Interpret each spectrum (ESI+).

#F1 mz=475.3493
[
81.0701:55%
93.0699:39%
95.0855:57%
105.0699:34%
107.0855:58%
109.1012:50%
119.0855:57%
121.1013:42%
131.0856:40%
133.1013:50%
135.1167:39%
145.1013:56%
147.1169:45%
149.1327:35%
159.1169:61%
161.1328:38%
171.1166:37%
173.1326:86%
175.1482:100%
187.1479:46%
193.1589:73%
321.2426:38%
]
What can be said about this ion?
Tentative formulas, best first: C23H47N4O6+ (score 0.14, explains 100%). By mass alone: 173.1326 C13H17+, 171.1166 C13H15+, 161.1328 C12H17+, 159.1169 C12H15+, 149.1327 C11H17+, 147.1169 C11H15+, 145.1013 C11H13+, 135.1167 C10H15+, 131.0856 C10H11+, 119.0855 C9H11+, 109.1012 C8H13+, 107.0855 C8H11+, 105.0699 C8H9+, 95.0855 C7H11+, 93.0699 C7H9+, 81.0701 C6H9+. Retention 3.9 min.

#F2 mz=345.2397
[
67.0546:40% (C5H7+)
79.0543:31% (C6H7+)
81.0700:52% (C6H9+)
93.0698:46% (C7H9+)
95.0856:47% (C7H11+)
97.1012:34% (C7H13+)
107.0855:47% (C8H11+)
109.1011:38% (C8H13+)
119.0854:30% (C9H11+)
121.1011:100%
125.0960:32% (C8H13O+)
131.0856:33% (C10H11+)
133.1010:30%
139.1117:43% (C9H15O+)
147.1167:33% (C11H15+)
159.1166:30% (C12H15+)
203.1273:39%
253.1952:44% (C19H25+ loss of C3H8O3)
273.1844:59% (C18H25O2+ loss of C4H8O)
291.1945:82% (C18H27O3+ loss of C4H6)
293.2104:99% (C18H29O3+ loss of C4H4)
327.2323:49% (C22H31O2+ loss of H2O)
]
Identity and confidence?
Ion formula probably C22H33O3+. This scan alone may not settle the call. Confidence 0.79. Retention 3.5 min.

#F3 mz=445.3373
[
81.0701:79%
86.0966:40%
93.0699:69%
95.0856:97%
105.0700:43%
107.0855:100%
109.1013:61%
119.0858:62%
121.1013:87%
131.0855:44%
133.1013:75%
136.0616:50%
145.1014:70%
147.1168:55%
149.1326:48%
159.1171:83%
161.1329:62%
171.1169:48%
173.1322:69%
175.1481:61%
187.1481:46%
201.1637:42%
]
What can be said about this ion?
Tentative formulas, best first: C22H45N4O5+ (score 0.10, explains 96%). By mass alone: 173.1322 C13H17+, 171.1169 C13H15+, 161.1329 C12H17+, 159.1171 C12H15+, 149.1326 C11H17+, 147.1168 C11H15+, 145.1014 C11H13+, 131.0855 C10H11+, 119.0858 C9H11+, 109.1013 C8H13+, 107.0855 C8H11+, 105.0700 C8H9+, 95.0856 C7H11+, 93.0699 C7H9+, 86.0966 C5H12N+, 81.0701 C6H9+. Commonly read as 86.0966 (leucine or isoleucine immonium), though other structures fit. Retention 3.4 min.

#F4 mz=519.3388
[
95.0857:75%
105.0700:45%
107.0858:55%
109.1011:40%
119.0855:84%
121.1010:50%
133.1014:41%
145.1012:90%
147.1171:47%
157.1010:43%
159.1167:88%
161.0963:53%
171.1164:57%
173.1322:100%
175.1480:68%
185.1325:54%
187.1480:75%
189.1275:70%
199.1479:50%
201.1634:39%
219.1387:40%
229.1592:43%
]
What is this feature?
By mass alone: 173.1322 C13H17+, 171.1164 C13H15+, 159.1167 C12H15+, 157.1010 C12H13+, 147.1171 C11H15+, 145.1012 C11H13+, 119.0855 C9H11+, 109.1011 C8H13+, 107.0858 C8H11+, 105.0700 C8H9+, 95.0857 C7H11+. Retention 3.5 min.

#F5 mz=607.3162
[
86.0966:1%
110.0712:2%
124.0758:2%
138.0912:1%
148.0757:20% (C9H10NO+)
149.0798:2%
166.0863:100% (C9H12NO2+)
167.0900:8%
168.1026:2%
180.1020:13% (C10H14NO2+)
181.1052:2%
209.1282:1%
273.1593:5% (C16H21N2O2+)
287.1381:2%
291.1698:24% (C16H23N2O3+)
292.1732:4%
303.1687:5% (C17H23N2O3+)
304.1728:1%
305.1497:2%
346.1506:1%
359.1588:2%
464.2163:1%
]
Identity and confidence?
Ion formula probably C33H43N4O7+. Confidence 0.88. Retention 3.8 min.

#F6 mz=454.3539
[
81.0700:60% (C6H9+)
95.0855:100% (C7H11+)
105.0700:41% (C8H9+)
107.0855:66% (C8H11+)
109.1012:52% (C8H13+)
119.0856:73% (C9H11+)
121.1010:65%
133.1012:48%
135.1166:42% (C10H15+)
145.1014:57% (C11H13+)
147.1167:53% (C11H15+)
149.0961:53% (C10H13O+)
149.1322:33% (C11H17+)
159.1169:66% (C12H15+)
161.1327:60% (C12H17+)
171.1169:35% (C13H15+)
173.1327:64% (C13H17+)
175.1481:53% (C13H19+)
185.1327:35% (C14H17+)
187.1481:53% (C14H19+)
189.1636:34% (C14H21+)
201.1631:35% (C15H21+)
]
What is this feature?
Ion formula probably C26H48NO5+. Confidence 0.88. Retention 4.3 min.
Possible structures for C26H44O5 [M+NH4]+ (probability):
- 9% CCC1C(O)C2C3CCC(C(C)CCC(=O)O)C3(C)CC(O)C2C2(C)CCC(O)CC12
- 7% CCOC(=O)CCC(C)C1CCC2C3C(O)C(O)C4CC(O)CCC4(C)C3CCC12C
- 84% none of these

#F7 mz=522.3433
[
81.0699:26% (C6H9+)
93.0698:29% (C7H9+)
95.0855:62% (C7H11+)
105.0699:26% (C8H9+)
107.0853:40% (C8H11+)
109.1016:35% (C8H13+)
119.0858:42% (C9H11+)
121.1012:34%
133.1011:35%
135.1169:30% (C10H15+)
145.1013:39% (C11H13+)
147.1168:42% (C11H15+)
148.0038:100%
159.1169:39% (C12H15+)
161.1324:38% (C12H17+)
173.1321:33% (C13H17+)
175.1484:36% (C13H19+)
187.1475:36% (C14H19+)
191.1435:27% (C13H19O+)
397.2699:27%
469.2895:30%
486.2658:27%
]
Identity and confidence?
Ion formula probably C29H48NO7+. Confidence 0.55. Retention 4.1 min.

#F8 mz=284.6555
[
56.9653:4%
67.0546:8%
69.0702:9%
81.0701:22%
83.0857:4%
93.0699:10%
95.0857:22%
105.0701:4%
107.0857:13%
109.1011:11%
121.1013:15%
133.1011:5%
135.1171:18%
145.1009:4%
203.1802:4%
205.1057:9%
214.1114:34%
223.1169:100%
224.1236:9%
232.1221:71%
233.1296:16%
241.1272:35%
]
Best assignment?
By mass alone: 81.0701 C6H9+, 69.0702 C5H9+, 67.0546 C5H7+. Retention 4.3 min.

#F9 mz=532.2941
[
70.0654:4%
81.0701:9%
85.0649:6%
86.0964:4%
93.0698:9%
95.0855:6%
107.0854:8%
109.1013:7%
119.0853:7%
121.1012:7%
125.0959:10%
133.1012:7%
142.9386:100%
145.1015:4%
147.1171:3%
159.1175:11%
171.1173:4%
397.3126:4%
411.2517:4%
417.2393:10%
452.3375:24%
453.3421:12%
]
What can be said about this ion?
Precursor loses SO3 to 452.3375. By mass alone: 159.1175 C12H15+, 119.0853 C9H11+, 109.1013 C8H13+, 107.0854 C8H11+, 95.0855 C7H11+, 93.0698 C7H9+, 81.0701 C6H9+. Retention 3.6 min.

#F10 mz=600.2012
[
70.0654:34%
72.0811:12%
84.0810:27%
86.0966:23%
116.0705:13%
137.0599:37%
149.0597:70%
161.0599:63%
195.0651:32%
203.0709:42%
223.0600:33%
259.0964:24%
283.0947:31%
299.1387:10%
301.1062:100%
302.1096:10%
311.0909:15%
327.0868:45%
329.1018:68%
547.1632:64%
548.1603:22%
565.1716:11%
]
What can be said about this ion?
Tentative formulas, best first: C37H30NO7+ (score 0.14, explains 97%). By mass alone: 116.0705 C5H10NO2+, 86.0966 C5H12N+, 84.0810 C5H10N+, 72.0811 C4H10N+, 70.0654 C4H8N+. Commonly read as 86.0966 (leucine or isoleucine immonium), 84.0810 (lysine or pipecolate immonium), 70.0654 (proline immonium), though other structures fit. Retention 3.4 min.

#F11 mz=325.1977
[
55.0547:5% (C4H7+)
56.9652:7%
69.0702:6% (C5H9+)
81.0700:12% (C6H9+)
93.0698:7% (C7H9+)
95.0855:15% (C7H11+)
97.0647:6% (C6H9O+)
105.0699:6% (C8H9+)
107.0855:8% (C8H11+)
109.1009:7% (C8H13+)
111.0803:6% (C7H11O+)
119.0854:7% (C9H11+)
121.1009:7%
123.1165:6% (C9H15+)
133.1011:6%
145.1013:4% (C11H13+)
147.1168:5% (C11H15+)
255.1329:6%
264.1355:8%
273.1432:7%
289.1786:5%
325.1982:100% (C16H30NaO5+ (precursor))
]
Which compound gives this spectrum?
Likely formula C16H30O5 ([M+Na]+, ion C16H30NaO5+). Another ion of the same compound would help confirm this. Confidence 0.84. Retention 3.9 min.

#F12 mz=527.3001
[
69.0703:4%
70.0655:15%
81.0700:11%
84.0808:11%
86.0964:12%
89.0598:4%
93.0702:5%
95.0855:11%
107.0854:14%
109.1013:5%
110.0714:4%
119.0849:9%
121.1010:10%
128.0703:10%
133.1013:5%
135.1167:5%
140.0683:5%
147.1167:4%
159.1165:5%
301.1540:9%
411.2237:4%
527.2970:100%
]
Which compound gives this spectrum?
By mass alone: 159.1165 C12H15+, 147.1167 C11H15+, 135.1167 C10H15+, 119.0849 C9H11+, 109.1013 C8H13+, 107.0854 C8H11+, 95.0855 C7H11+, 93.0702 C7H9+, 89.0598 C4H9O2+, 86.0964 C5H12N+, 84.0808 C5H10N+, 81.0700 C6H9+, 70.0655 C4H8N+, 69.0703 C5H9+. Commonly read as 89.0598 (polyethylene glycol unit), 86.0964 (leucine or isoleucine immonium), 84.0808 (lysine or pipecolate immonium), though other structures fit. Retention 3.4 min.

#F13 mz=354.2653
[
69.0702:19% (C5H9+)
81.0701:34% (C6H9+)
93.0699:27% (C7H9+)
95.0855:32% (C7H11+)
107.0856:32% (C8H11+)
109.1012:30% (C8H13+)
119.0855:25% (C9H11+)
121.1012:27%
123.1168:19% (C9H15+)
125.0960:22% (C8H13O+)
133.1012:21%
135.1169:18% (C10H15+)
144.0806:18% (C10H10N+)
145.1013:22% (C11H13+)
147.1168:21% (C11H15+)
157.1011:19% (C12H13+)
159.1170:26% (C12H15+)
276.2310:22% (C18H30NO+ loss of C2H6O3)
277.2163:19% (C18H29O2+ loss of C2H7NO2)
294.2421:100% (C18H32NO2+ loss of C2H4O2)
335.2372:44%
336.2420:21%
]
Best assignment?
Likely formula C20H35NO4 ([M+H]+, ion C20H36NO4+). Confidence 0.73. Retention 3.6 min.

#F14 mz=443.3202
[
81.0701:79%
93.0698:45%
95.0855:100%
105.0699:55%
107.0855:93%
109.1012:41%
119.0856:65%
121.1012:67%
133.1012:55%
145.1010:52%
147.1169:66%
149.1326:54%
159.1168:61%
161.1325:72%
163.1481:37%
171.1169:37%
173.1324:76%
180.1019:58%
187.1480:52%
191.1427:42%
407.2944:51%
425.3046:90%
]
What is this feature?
By mass alone: 173.1324 C13H17+, 171.1169 C13H15+, 163.1481 C12H19+, 161.1325 C12H17+, 159.1168 C12H15+, 149.1326 C11H17+, 147.1169 C11H15+, 145.1010 C11H13+, 119.0856 C9H11+, 109.1012 C8H13+, 107.0855 C8H11+, 105.0699 C8H9+, 95.0855 C7H11+, 93.0698 C7H9+, 81.0701 C6H9+. Retention 3.9 min.

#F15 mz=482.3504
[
75.0265:53%
81.0702:15% (C6H9+)
92.0529:14%
93.0700:11% (C7H9+)
95.0856:19% (C7H11+)
107.0856:21% (C8H11+)
121.1012:16%
126.0220:11%
133.1013:16%
135.1166:13% (C10H15+)
145.1011:21% (C11H13+)
147.1169:27% (C11H15+)
159.1171:19% (C12H15+)
161.1325:17% (C12H17+)
187.1477:13% (C14H19+)
253.1940:12% (C19H25+)
271.2057:14%
411.2889:39% (C27H39O3+ loss of H9NO3)
412.2921:12%
428.2986:18% (C23H42NO6+ loss of C4H6)
429.3001:100% (C27H41O4+ loss of 2 H2O + NH3)
430.3028:33%
]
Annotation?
Likely formula C27H44O6 ([M+NH4]+, ion C27H48NO6+). Confidence 0.72. Retention 4.1 min.

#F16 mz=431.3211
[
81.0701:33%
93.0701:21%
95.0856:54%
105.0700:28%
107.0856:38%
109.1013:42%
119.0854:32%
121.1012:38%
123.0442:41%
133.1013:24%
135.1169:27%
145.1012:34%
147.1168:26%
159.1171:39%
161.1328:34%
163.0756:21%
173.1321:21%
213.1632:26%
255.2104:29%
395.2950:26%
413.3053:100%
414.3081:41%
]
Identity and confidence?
By mass alone: 173.1321 C13H17+, 161.1328 C12H17+, 159.1171 C12H15+, 147.1168 C11H15+, 145.1012 C11H13+, 135.1169 C10H15+, 119.0854 C9H11+, 109.1013 C8H13+, 107.0856 C8H11+, 105.0700 C8H9+, 95.0856 C7H11+, 93.0701 C7H9+, 81.0701 C6H9+. Retention 4.0 min.

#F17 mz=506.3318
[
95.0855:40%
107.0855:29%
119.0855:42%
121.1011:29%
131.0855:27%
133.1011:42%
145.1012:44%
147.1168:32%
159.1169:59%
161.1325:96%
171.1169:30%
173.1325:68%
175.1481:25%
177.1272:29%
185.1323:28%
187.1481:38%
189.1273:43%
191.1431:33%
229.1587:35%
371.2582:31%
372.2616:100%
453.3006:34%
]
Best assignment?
By mass alone: 173.1325 C13H17+, 171.1169 C13H15+, 161.1325 C12H17+, 159.1169 C12H15+, 147.1168 C11H15+, 145.1012 C11H13+, 131.0855 C10H11+, 119.0855 C9H11+, 107.0855 C8H11+, 95.0855 C7H11+. Retention 3.6 min.

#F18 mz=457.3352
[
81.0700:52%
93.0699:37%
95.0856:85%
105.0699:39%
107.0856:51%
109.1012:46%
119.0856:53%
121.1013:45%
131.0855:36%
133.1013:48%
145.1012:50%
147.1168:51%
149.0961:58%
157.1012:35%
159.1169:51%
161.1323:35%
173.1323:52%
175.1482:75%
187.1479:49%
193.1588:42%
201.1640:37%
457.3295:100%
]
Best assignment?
Tentative formulas, best first: C26H49O4S+ (score 0.17, explains 100%). By mass alone: 173.1323 C13H17+, 161.1323 C12H17+, 159.1169 C12H15+, 157.1012 C12H13+, 147.1168 C11H15+, 145.1012 C11H13+, 131.0855 C10H11+, 119.0856 C9H11+, 109.1012 C8H13+, 107.0856 C8H11+, 105.0699 C8H9+, 95.0856 C7H11+, 93.0699 C7H9+, 81.0700 C6H9+. Retention 3.8 min.

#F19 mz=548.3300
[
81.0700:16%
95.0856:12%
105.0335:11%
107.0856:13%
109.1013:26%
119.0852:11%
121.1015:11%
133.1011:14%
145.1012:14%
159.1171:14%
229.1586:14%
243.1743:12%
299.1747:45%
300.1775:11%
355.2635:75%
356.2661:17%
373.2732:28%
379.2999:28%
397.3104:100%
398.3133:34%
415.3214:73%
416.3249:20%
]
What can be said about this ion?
By mass alone: 159.1171 C12H15+, 145.1012 C11H13+, 119.0852 C9H11+, 109.1013 C8H13+, 107.0856 C8H11+, 95.0856 C7H11+, 81.0700 C6H9+. Retention 3.6 min.

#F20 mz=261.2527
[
55.0549:12% (C4H7+)
57.0705:22% (C4H9+)
69.0702:13% (C5H9+)
81.0701:20% (C6H9+)
83.0857:20% (C6H11+)
93.0700:6% (C7H9+)
95.0856:19% (C7H11+)
97.0649:6% (C6H9O+)
97.1014:15% (C7H13+)
105.0699:7% (C8H9+)
107.0855:18% (C8H11+)
109.1014:6% (C8H13+)
111.0806:12% (C7H11O+)
121.1012:14%
159.1168:5%
163.1483:61%
164.1519:6%
181.1586:49%
198.1851:40% (C12H24NO+ loss of C2H9NO)
199.1695:17%
216.1960:100% (C12H26NO2+ loss of C2H7N)
217.1994:14%
]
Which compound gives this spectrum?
Ion formula probably C14H33N2O2+. Confidence 0.53. Retention 3.4 min.

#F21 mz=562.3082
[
81.0700:37% (C6H9+)
93.0700:23% (C7H9+)
95.0854:41% (C7H11+)
107.0855:38% (C8H11+)
109.1010:35% (C8H13+)
119.0855:24% (C9H11+)
121.1010:32%
126.0217:24%
133.1011:24%
140.0680:32%
145.1011:38% (C11H13+)
149.1324:15% (C11H17+)
159.1167:30% (C12H15+)
161.1324:25% (C12H17+)
171.1168:31% (C13H15+)
173.1328:26% (C13H17+)
253.1950:24% (C19H25+)
411.2897:98%
412.2918:29%
429.2998:100%
430.3018:26%
453.3007:44% (C26H45O4S+)
]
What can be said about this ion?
The ion is C27H48NO9S+. Confidence 0.92. Retention 4.2 min.

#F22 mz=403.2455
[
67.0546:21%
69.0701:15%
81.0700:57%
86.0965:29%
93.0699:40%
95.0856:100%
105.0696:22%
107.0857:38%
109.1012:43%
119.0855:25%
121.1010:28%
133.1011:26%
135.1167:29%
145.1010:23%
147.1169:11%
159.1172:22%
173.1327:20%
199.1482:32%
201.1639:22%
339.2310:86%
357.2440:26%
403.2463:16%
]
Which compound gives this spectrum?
Precursor loses CH2O2 + H2O to 339.2310. By mass alone: 173.1327 C13H17+, 159.1172 C12H15+, 147.1169 C11H15+, 145.1010 C11H13+, 135.1167 C10H15+, 119.0855 C9H11+, 109.1012 C8H13+, 107.0857 C8H11+, 105.0696 C8H9+, 95.0856 C7H11+, 93.0699 C7H9+, 86.0965 C5H12N+, 81.0700 C6H9+, 69.0701 C5H9+, 67.0546 C5H7+. Commonly read as 86.0965 (leucine or isoleucine immonium), though other structures fit. Retention 4.4 min.

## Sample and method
Organism: Mus musculus
Mass spectrometer: Q Exactive
Study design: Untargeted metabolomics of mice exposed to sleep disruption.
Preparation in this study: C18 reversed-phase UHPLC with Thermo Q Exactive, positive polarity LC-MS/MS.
Strain: C57BL/6N
Method: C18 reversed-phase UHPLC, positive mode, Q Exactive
Treatment: sleep disruption (group not specified)
Dataset: ONR MouseStudy
Accession: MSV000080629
